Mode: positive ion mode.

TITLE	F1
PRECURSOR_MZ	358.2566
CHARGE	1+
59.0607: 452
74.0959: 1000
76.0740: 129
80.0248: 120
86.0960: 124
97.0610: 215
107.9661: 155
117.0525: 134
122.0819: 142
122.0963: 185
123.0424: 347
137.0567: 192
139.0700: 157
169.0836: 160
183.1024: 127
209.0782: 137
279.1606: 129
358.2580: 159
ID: Low-mass fragments fit 122.0963 C8H12N+, 122.0819 C4H12NO3+, 86.0960 C5H12N+, 74.0959 C4H12N+, 59.0607 C2H7N2+. Formula: undetermined. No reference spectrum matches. RT 8.8 min.

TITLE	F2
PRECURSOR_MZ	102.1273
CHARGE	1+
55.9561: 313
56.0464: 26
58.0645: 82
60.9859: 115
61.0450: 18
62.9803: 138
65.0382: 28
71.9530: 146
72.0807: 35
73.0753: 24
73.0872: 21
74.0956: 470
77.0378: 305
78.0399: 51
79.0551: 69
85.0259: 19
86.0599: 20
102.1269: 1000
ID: Best ion formula, uncertain: C6H16N+. The call may need more than this one scan. RT 9.4 min.

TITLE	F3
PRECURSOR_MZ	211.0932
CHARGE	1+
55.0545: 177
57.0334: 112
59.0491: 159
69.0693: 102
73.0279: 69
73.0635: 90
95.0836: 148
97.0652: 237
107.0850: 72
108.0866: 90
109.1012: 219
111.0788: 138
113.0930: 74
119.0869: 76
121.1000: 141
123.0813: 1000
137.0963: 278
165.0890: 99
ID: Low-mass fragments fit 109.1012 C8H13+, 73.0279 C3H5O2+, 69.0693 C5H9+, 59.0491 C3H7O+, 57.0334 C3H5O+, 55.0545 C4H7+. Ranked ion formulas (unconfirmed): C9H16NaO4+ 0.11. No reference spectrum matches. RT 10.3 min.

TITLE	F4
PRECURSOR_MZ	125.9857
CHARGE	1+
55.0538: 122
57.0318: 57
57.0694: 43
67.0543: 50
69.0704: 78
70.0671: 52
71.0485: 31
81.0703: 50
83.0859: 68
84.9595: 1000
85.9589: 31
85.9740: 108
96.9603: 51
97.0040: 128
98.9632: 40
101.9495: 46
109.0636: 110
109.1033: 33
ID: Formula: undetermined. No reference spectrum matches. RT 9.6 min.

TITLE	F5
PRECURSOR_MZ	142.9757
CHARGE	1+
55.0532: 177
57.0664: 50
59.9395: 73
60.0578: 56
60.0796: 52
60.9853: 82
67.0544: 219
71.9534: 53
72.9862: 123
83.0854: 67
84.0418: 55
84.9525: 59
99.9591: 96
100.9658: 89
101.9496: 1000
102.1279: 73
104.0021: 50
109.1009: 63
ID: Formula: undetermined. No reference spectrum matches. RT 9.4 min.

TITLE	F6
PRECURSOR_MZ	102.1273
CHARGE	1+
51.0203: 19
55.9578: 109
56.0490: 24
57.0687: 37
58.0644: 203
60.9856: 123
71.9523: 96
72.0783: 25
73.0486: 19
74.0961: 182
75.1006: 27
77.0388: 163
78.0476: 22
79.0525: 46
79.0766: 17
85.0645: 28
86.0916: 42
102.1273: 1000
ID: Ion C6H16N+, likely [M+H]+ of C6H15N; structure open. RT 10.0 min.

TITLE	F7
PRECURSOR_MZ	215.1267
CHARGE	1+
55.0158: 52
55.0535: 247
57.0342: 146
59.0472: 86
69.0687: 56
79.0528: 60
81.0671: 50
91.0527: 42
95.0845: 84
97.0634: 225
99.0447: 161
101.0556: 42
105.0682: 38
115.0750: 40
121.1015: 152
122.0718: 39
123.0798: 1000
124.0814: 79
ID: Best ion formula, uncertain: C11H19O4+. The call may need more than this one scan. RT 10.3 min.
Fragment ions: 55.0535: C4H7+ loss of C7H12O4 | 57.0342: C3H5O+ loss of C8H14O3 | 69.0687: C5H9+ loss of C6H10O4 | 95.0845: C7H11+ loss of C4H8O4 | 99.0447: C5H7O2+ loss of C6H12O2 | 115.0750: C6H11O2+ loss of C5H8O2 | 121.1015: C9H13+ loss of C2H6O4 | 123.0798: C8H11O+ loss of C3H8O3

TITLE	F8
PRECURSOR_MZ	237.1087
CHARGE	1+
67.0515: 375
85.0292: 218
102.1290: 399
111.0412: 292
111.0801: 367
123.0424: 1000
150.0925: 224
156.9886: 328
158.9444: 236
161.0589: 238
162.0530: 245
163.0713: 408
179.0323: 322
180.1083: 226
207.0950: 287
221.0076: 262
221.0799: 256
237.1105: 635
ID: Best ion formula, uncertain: C11H18NaO4+. The call may need more than this one scan. RT 9.5 min.

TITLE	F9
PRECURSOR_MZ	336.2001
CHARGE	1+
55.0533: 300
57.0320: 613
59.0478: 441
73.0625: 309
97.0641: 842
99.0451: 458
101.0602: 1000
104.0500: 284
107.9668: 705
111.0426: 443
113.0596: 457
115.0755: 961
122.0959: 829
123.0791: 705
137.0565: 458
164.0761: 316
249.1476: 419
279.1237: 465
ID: Best ion formula, uncertain: C15H30NO7+. The call may need more than this one scan. RT 9.5 min.

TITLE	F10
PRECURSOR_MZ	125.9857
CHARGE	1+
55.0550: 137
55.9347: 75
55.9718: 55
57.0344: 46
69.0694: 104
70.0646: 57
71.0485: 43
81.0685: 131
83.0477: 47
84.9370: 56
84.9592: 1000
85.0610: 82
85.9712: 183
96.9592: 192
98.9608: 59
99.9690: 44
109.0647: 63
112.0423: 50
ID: Reads as inorganic or metal-containing ion. This scan alone may not settle the call. RT 9.0 min.

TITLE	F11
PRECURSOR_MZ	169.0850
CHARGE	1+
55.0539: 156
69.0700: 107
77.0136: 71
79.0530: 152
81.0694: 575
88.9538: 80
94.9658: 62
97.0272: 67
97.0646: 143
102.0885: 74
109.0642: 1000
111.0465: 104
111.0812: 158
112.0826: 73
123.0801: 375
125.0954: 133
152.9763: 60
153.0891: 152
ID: Ion C9H13O3+, likely [M+H]+ of C9H12O3; structure open. RT 8.8 min.
Fragment ions: 55.0539: C4H7+ loss of C5H6O3 | 69.0700: C5H9+ loss of C4H4O3 | 79.0530: C6H7+ loss of C3H6O3 | 81.0694: C6H9+ loss of C3H4O3 | 97.0272: C5H5O2+ loss of C4H8O | 97.0646: C6H9O+ loss of C3H4O2 | 109.0642: C7H9O+ loss of C2H4O2 | 111.0812: C7H11O+ loss of C2H2O2 | 123.0801: C8H11O+ loss of CH2O2 | 125.0954: C8H13O+ loss of CO2

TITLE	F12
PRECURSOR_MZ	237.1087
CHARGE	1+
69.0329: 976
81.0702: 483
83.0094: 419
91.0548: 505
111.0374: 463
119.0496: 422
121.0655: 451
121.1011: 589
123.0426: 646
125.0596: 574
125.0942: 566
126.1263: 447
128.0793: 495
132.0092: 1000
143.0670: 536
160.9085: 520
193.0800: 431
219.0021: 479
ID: Best ion formula, uncertain: C11H18NaO4+. The call may need more than this one scan. RT 10.0 min.

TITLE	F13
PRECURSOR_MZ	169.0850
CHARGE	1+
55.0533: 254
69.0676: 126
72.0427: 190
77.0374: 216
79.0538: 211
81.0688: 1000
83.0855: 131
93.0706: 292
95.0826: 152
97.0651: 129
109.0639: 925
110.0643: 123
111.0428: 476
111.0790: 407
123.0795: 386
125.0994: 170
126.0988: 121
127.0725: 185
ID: Best ion formula, uncertain: C9H13O3+. The call may need more than this one scan. RT 10.0 min.
Ranked candidates for C9H12O3 [M+H]+: 3,5-dimethyl-5-(2-oxopropyl)furan-2-one, CC(=O)CC1(C)C=C(C)C(=O)O1 (0.08) | 3-methyl-2-(3-oxobutyl)-2H-furan-5-one, CC(=O)CCC1OC(=O)C=C1C (0.07) | 2-(3-oxobutyl)cyclopentane-1,3-dione, CC(=O)CCC1C(=O)CCC1=O (0.03) | CC(=O)CCC1=C(C)COC1=O (in silico) (0.03) | none of these (0.79)
Fragment ions: 55.0533: C4H7+ loss of C5H6O3 | 77.0374: C6H5+ loss of C3H8O3 | 79.0538: C6H7+ loss of C3H6O3 | 81.0688: C6H9+ loss of C3H4O3 | 83.0855: C6H11+ loss of C3H2O3 | 93.0706: C7H9+ loss of C2H4O3 | 97.0651: C6H9O+ loss of C3H4O2 | 109.0639: C7H9O+ loss of C2H4O2 | 111.0428: C6H7O2+ loss of C3H6O | 123.0795: C8H11O+ loss of CH2O2

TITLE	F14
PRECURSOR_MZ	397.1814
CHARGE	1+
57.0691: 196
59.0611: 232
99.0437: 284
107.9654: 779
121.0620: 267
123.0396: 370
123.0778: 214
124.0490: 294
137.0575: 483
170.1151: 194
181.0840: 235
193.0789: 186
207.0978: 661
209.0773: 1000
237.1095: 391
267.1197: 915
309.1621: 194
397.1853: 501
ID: Low-mass fragments fit 59.0611 C2H7N2+, 57.0691 C4H9+. Formula: undetermined. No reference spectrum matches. RT 10.5 min.

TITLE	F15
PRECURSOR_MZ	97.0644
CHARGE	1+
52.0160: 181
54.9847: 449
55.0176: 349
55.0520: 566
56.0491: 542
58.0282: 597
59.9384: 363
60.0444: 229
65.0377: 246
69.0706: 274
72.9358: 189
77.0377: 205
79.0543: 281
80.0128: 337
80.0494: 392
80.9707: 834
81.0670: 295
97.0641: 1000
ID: Best ion formula, uncertain: C6H9O+. Much of the strong signal is not assigned to this ion. RT 9.8 min.

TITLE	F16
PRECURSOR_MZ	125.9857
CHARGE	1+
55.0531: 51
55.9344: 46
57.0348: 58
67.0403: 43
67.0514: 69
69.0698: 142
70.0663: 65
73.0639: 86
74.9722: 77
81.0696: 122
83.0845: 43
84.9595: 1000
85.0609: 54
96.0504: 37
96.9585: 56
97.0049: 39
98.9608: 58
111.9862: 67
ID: Formula: undetermined. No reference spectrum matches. RT 10.3 min.

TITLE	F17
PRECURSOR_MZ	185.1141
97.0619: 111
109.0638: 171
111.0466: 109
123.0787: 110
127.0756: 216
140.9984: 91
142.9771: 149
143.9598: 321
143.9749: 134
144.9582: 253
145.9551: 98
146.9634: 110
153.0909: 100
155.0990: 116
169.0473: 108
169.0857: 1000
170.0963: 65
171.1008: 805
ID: Formula: undetermined. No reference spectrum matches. RT 9.2 min.

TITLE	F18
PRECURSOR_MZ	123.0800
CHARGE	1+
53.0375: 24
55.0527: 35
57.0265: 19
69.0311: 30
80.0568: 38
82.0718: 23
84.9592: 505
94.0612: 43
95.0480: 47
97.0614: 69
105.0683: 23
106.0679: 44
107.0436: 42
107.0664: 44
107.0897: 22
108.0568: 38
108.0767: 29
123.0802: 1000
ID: Ion C8H11O+, likely [M+H]+ of C8H10O; structure open. RT 10.1 min.

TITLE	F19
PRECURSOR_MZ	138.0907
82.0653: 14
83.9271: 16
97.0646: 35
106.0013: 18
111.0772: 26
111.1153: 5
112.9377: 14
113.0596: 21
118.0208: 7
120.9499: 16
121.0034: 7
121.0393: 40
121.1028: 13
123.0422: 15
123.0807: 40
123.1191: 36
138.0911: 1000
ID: Best ion formula, uncertain: C8H12NO+. RT 9.8 min.

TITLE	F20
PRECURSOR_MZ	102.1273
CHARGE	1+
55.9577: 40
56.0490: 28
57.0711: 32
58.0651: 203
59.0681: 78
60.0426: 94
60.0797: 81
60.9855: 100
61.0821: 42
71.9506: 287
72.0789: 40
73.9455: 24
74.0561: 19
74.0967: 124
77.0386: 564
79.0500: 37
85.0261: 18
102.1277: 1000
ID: Ion C6H16N+, likely [M+H]+ of C6H15N; structure open. RT 10.6 min.

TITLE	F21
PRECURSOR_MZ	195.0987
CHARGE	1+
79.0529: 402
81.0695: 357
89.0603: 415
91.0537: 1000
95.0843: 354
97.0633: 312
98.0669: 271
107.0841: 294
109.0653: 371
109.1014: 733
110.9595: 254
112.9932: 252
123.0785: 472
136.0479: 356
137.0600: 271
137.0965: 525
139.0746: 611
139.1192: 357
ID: Best ion formula, uncertain: C9H16NaO3+. RT 9.5 min.
Ranked candidates for C9H16O3 [M+Na]+: Hexacyclonate, O=C(O)CC1(CO)CCCCC1 (0.21) | none of these (0.79)
Fragment ions: 81.0695: C6H9+ loss of C3H7NaO3 | 89.0603: C4H9O2+ loss of C5H7NaO | 91.0537: C7H7+ loss of C2H9NaO3 | 95.0843: C7H11+ loss of C2H5NaO3 | 97.0633: C4H10NaO+ loss of C5H6O2 | 109.0653: C7H9O+ loss of C2H7NaO2 | 109.1014: C8H13+ loss of CH3NaO3 | 123.0785: C6H12NaO+ loss of C3H4O2 | 137.0965: C9H13O+ loss of H3NaO2 | 139.0746: C8H11O2+ loss of CH5NaO

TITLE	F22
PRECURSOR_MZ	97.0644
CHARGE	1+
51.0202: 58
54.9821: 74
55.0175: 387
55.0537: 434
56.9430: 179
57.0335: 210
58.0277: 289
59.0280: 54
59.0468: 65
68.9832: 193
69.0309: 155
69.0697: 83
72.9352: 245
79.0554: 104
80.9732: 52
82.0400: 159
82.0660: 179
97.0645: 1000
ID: Ion formula C6H9O+; adduct and structure open. RT 10.4 min.

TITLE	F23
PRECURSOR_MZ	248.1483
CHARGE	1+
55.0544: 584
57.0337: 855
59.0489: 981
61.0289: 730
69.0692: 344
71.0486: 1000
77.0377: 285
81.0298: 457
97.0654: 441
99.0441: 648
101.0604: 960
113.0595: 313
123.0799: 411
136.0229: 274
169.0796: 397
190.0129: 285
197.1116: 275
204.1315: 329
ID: Best ion formula, uncertain: C11H22NO5+. RT 10.1 min.
Fragment ions: 55.0544: C4H7+ loss of C7H15NO5 | 57.0337: C3H5O+ loss of C8H17NO4 | 59.0489: C3H7O+ loss of C8H15NO4 | 61.0289: C2H5O2+ loss of C9H17NO3 | 69.0692: C5H9+ loss of C6H13NO5 | 71.0486: C4H7O+ loss of C7H15NO4 | 77.0377: C6H5+ loss of C5H17NO5 | 97.0654: C6H9O+ loss of C5H13NO4 | 99.0441: C5H7O2+ loss of C6H15NO3 | 101.0604: C5H9O2+ loss of C6H13NO3 | 113.0595: C6H9O2+ loss of C5H13NO3 | 123.0799: C8H11O+ loss of C3H11NO4

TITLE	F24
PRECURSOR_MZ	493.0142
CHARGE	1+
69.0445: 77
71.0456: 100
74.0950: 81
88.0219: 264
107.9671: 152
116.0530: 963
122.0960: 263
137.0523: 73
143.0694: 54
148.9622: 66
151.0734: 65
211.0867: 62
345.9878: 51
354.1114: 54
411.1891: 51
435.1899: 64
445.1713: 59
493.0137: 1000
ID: Low-mass fragments fit 122.0960 C8H12N+, 69.0445 C3H5N2+. Formula: undetermined. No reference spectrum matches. RT 10.4 min.

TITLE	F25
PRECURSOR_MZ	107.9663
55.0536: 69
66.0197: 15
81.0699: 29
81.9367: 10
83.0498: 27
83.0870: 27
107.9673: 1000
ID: Formula: undetermined. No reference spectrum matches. RT 9.3 min.

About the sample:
Source given for the study: Homo sapiens
Acquired on: 6545 Q-TOF LC/MS
Data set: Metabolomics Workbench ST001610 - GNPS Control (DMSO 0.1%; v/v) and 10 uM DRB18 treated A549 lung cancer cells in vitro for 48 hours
